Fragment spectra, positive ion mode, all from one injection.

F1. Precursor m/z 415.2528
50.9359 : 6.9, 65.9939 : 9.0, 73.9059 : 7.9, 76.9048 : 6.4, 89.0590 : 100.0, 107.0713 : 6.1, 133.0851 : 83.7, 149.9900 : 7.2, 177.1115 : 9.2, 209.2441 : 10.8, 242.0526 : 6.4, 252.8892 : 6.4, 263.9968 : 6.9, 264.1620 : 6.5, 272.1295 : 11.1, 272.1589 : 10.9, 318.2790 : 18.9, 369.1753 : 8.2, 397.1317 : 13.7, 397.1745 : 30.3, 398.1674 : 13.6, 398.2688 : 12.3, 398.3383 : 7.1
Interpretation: Likely Nonaethylene glycol, OCCOCCOCCOCCOCCOCCOCCOCCOCCO (C18H38O10, [M+H]+). Estimated probability 0.81. It comes off at 209 s.
Possible structures for C18H38O10 [M+H]+ (probability): Nonaethylene glycol, OCCOCCOCCOCCOCCOCCOCCOCCOCCO (0.81) | not listed (0.19)
Fragment ions: 89.0590 C4H9O2+ (piece *CCOCCO) | 133.0851 C6H13O3+ (piece *CCOCCOCCO) | 177.1115 C8H17O4+ (piece *CCOCCOCCOCCO)

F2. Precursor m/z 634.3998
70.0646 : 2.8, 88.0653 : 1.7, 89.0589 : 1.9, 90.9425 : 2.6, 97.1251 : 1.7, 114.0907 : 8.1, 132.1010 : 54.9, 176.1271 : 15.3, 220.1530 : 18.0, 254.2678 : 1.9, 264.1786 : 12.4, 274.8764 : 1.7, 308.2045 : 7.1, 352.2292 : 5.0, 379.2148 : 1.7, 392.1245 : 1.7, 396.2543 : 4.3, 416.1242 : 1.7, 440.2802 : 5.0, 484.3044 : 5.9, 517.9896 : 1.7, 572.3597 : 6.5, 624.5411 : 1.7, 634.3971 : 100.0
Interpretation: Likely NCCOCCOCCOCCOCCOCCOCCOCCOCCOCCOCCOCCOCCOCCO (C28H59NO14, [M+H]+). Estimated probability 0.72. It comes off at 211 s.
Possible structures for C28H59NO14 [M+H]+ (probability): NCCOCCOCCOCCOCCOCCOCCOCCOCCOCCOCCOCCOCCOCCO (0.72) | not listed (0.28)
Fragment ions: 70.0646 C4H8N+ | 114.0907 C6H12NO+ | 132.1010 C6H14NO2+ (piece *CCOCCOCCN) | 176.1271 C8H18NO3+ (piece *CCOCCOCCOCCN) | 220.1530 C10H22NO4+ (piece *CCOCCOCCOCCOCCN) | 264.1786 C12H26NO5+ (piece *CCOCCOCCOCCOCCOCCN) | 308.2045 C14H30NO6+ (piece *CCOCCOCCOCCOCCOCCOCCN) | 572.3597 C26H54NO12+ (piece *CCOCCOCCOCCOCCOCCOCCOCCOCCOCCOCCOCCOCCN) | 634.3971 precursor

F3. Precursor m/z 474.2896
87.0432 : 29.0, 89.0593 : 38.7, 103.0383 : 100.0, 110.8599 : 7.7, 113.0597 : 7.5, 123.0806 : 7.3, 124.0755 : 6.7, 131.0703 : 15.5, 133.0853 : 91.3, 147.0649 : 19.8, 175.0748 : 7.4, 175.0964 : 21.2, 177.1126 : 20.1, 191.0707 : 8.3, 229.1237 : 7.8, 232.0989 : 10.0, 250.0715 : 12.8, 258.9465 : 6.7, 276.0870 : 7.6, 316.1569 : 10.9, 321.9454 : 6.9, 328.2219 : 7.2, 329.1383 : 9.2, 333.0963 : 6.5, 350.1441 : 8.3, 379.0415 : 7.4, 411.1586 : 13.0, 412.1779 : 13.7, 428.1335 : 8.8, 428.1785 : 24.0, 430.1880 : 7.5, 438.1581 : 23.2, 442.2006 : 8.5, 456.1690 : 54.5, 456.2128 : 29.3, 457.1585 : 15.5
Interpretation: C20H44NO11+; most likely C20H40O11 as [M+NH4]+. No structure assigned. This scan alone may not settle the call. Estimated probability 0.89. It comes off at 212 s.
Possible structures for C20H40O11 [M+NH4]+ (probability): CCOC(=O)COCCOCCOCCOCCOCCOCCOCCOCCO (in silico) (0.09) | COC(=O)CCOCCOCCOCCOCCOCCOCCOCCOCCO (0.03) | not listed (0.88)
Fragment ions: 87.0432 C4H7O2+ | 89.0593 C4H9O2+ | 103.0383 C4H7O3+ | 113.0597 C6H9O2+ | 123.0806 C8H11O+ | 131.0703 C6H11O3+ | 133.0853 C6H13O3+ | 147.0649 C6H11O4+ | 175.0748 C11H11O2+

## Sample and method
Source given for the study: environmental samples
Mass spectrometer: LTQ Orbitrap Elite
Material: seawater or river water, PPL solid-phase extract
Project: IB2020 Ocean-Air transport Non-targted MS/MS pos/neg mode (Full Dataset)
